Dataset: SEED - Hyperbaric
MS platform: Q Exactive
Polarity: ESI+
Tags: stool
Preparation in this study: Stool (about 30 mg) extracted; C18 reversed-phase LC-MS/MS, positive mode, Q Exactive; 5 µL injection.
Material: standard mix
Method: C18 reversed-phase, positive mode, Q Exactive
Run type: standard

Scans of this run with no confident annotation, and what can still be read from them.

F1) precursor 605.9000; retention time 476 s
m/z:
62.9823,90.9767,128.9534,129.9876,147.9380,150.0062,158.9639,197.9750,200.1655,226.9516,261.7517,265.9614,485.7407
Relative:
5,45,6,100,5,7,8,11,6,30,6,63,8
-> Reads as inorganic or metal-containing ion. (p = 0.80)

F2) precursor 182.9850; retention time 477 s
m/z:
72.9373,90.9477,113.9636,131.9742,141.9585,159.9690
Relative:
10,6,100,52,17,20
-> Reads as inorganic or metal-containing ion. (p = 0.80)

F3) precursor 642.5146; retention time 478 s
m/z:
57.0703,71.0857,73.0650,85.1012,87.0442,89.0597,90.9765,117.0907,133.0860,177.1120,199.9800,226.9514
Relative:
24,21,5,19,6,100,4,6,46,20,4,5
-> [M+NH4]+ of C33H68O10; a weak lead is CCCCCCCCCCCCCCCOCCOCCOCCOCCOCCOCCOCCOCCOCCO or something close to it. (p = 0.58).
Annotated peaks: 177.1120: C8H17O4+; 133.0860: C6H13O3+; 117.0907: C6H13O2+; 89.0597: C4H9O2+; 87.0442: C4H7O2+; 85.1012: C6H13+; 73.0650: C4H9O+; 71.0857: C5H11+; 57.0703: C4H9+
Ranked candidates for C33H68O10 [M+NH4]+: 58% CCCCCCCCCCCCCCCOCCOCCOCCOCCOCCOCCOCCOCCOCCO; 42% other

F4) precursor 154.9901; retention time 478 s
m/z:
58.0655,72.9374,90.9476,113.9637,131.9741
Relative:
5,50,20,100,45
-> Reads as inorganic or metal-containing ion. (p = 0.80)

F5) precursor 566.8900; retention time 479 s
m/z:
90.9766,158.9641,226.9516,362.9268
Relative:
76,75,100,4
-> Reads as inorganic or metal-containing ion. (p = 0.80)

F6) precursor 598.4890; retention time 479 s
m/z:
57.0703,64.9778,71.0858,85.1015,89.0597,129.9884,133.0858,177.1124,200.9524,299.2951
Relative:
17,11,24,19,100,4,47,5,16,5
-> [M+NH4]+ of C31H64O9; a weak lead is CCCCCCCCCCCCCCCOCCOCCOCCOCCOCCOCCOCCOCCO or something close to it. Likely class: Organooxygen compounds. (p = 0.62).
Annotated peaks: 299.2951: C19H39O2+; 85.1015: C6H13+; 71.0858: C5H11+; 57.0703: C4H9+
Ranked candidates for C31H64O9 [M+NH4]+: 62% CCCCCCCCCCCCCCCOCCOCCOCCOCCOCCOCCOCCOCCO; 38% other

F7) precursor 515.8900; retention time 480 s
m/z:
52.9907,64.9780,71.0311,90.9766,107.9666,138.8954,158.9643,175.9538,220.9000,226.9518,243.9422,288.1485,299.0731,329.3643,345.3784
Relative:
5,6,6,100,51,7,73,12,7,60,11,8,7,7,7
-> Reads as inorganic or metal-containing ion. (p = 0.80)

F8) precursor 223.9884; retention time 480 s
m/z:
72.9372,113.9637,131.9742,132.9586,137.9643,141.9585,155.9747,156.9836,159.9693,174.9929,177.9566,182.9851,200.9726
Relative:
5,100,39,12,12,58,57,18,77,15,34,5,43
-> Reads as inorganic or metal-containing ion. (p = 0.80)

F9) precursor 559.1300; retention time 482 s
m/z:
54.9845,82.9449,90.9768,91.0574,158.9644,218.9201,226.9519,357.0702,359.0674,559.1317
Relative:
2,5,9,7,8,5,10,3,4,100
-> No annotation.

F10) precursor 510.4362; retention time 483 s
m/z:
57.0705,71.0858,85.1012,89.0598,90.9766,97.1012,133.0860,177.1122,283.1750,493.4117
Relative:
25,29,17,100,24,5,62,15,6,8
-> [M+NH4]+ of C27H56O7; a weak lead is CCCCCCCCCCCCCCCOCCOCCOCCOCCOCCOCCO or something close to it. (p = 0.65).
Annotated peaks: 493.4117: C27H57O7+; 283.1750: C12H27O7+; 97.1012: C7H13+; 85.1012: C6H13+; 71.0858: C5H11+; 57.0705: C4H9+
Ranked candidates for C27H56O7 [M+NH4]+: 65% CCCCCCCCCCCCCCCOCCOCCOCCOCCOCCOCCO; 35% other

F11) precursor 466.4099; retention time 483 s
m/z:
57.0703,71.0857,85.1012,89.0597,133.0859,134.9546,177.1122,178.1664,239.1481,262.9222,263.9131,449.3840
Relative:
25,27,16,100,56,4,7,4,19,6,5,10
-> [M+NH4]+ of C25H52O6; a weak lead is CCCCCCCCCCCCCCCOCCOCCOCCOCCOCCO or something close to it. (p = 0.58).
Annotated peaks: 449.3840: C25H53O6+; 239.1481: C10H23O6+; 85.1012: C6H13+; 71.0857: C5H11+; 57.0703: C4H9+
Ranked candidates for C25H52O6 [M+NH4]+: 58% CCCCCCCCCCCCCCCOCCOCCOCCOCCOCCO; 42% other

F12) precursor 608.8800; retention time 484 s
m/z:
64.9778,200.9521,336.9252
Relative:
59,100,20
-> Reads as inorganic or metal-containing ion. (p = 0.80)

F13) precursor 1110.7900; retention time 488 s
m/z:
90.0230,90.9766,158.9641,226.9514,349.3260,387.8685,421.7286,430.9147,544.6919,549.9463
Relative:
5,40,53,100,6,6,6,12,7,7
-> Probably not a sample metabolite as such: salt cluster ion, C16H12O28F6Na15+. (p = 0.89)

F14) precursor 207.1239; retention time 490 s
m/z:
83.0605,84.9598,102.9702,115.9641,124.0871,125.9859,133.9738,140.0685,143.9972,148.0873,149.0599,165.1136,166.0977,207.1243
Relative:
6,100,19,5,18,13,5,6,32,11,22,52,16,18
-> Composition C10H15N4O+; not identified further. A better scan would help confirm this. Some main peaks are unassigned, so the spectrum may be mixed.

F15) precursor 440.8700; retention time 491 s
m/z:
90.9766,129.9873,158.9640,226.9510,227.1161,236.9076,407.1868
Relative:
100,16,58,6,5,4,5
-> Reads as inorganic or metal-containing ion. (p = 0.80)

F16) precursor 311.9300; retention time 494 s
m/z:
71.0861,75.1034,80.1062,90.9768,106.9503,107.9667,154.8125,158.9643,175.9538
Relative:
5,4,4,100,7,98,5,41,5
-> Reads as inorganic or metal-containing ion. (p = 0.80)

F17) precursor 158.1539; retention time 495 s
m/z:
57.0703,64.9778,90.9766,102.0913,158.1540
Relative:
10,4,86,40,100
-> Ion C9H20NO+, likely [M+H]+ of C9H19NO; structure open.

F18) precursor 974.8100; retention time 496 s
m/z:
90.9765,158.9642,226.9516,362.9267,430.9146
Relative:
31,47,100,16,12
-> Probably not a sample metabolite as such: salt cluster ion, C14H10O24F6Na13+. (p = 0.88)

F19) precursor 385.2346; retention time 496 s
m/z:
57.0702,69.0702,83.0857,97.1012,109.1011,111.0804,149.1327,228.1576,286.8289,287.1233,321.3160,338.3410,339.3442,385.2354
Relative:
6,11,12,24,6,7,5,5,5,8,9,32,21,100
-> Tentative composition C22H34NaO4+. This spectrum alone may not be enough to confirm it.

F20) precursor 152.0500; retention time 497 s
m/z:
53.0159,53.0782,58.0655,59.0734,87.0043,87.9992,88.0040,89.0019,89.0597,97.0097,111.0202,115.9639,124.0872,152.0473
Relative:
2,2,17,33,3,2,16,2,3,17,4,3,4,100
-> Unassigned.

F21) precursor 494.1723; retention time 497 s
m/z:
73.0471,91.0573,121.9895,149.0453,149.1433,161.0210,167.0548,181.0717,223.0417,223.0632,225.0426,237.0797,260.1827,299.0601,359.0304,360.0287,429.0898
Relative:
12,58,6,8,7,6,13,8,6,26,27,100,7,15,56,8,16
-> Reads as siloxane background ion. (p = 0.95)

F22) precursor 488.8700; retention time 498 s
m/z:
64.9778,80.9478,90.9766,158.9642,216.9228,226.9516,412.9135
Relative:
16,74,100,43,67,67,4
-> Reads as inorganic or metal-containing ion. (p = 0.80)
